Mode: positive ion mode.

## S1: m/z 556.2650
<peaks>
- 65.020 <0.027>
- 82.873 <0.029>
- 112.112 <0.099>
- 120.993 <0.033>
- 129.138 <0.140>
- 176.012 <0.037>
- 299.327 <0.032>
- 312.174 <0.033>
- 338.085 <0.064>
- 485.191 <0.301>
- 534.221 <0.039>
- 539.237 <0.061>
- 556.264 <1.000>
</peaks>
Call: Mass differences fit NH3 to 539.237. Low-mass fragments fit 129.138 C7H17N2+, 112.112 C7H14N+. Formula: undetermined. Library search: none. It comes off at 227 s.

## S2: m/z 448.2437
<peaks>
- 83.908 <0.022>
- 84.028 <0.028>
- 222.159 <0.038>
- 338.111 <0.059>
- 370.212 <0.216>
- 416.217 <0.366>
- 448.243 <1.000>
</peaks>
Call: Tentative composition C23H34N3O6+. This ion alone may not settle the call. It comes off at 234 s.
Assigned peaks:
- 448.243 = C23H34N3O6+ precursor
- 416.217 = C22H30N3O5+ (loss of CH4O)
- 370.212 = C21H28N3O3+ (loss of C2H6O3)
- 222.159 = C12H20N3O+

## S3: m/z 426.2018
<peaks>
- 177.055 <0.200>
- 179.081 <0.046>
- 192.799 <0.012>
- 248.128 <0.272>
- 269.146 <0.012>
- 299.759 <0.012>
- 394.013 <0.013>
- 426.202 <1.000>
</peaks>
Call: Tentative composition C23H28N3O5+. It comes off at 249 s.
Assigned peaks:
- 426.202 = C23H28N3O5+ precursor
- 248.128 = C14H18NO3+
- 179.081 = C9H11N2O2+
- 177.055 = C10H9O3+

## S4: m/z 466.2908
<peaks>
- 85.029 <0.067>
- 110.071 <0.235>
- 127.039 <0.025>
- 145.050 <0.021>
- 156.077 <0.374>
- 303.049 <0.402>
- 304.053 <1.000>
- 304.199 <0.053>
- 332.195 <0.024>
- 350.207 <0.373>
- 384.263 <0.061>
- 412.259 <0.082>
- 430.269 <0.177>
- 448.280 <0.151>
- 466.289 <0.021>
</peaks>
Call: Ion C24H40N3O6+, likely [M+H]+ of C24H39N3O6; structure open. Some main peaks are unassigned, so the spectrum may be mixed. It comes off at 272 s.

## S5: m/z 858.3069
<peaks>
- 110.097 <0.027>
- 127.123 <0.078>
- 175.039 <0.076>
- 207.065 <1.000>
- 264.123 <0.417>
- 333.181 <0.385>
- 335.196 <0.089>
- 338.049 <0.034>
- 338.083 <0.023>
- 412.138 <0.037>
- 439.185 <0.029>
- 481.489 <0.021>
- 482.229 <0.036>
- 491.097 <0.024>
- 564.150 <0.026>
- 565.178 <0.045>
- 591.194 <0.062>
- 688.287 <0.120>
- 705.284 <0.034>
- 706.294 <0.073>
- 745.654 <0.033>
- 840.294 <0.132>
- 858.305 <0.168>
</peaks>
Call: Mass differences fit H2O to 840.294. Low-mass fragments fit 127.123 C7H15N2+. Formula: undetermined. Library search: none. It comes off at 284 s.

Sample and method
Source: Tradescantia pallida
Instrument: Orbitrap Fusion
Material: flower
Setting: botanical garden, adult live plants
Dataset: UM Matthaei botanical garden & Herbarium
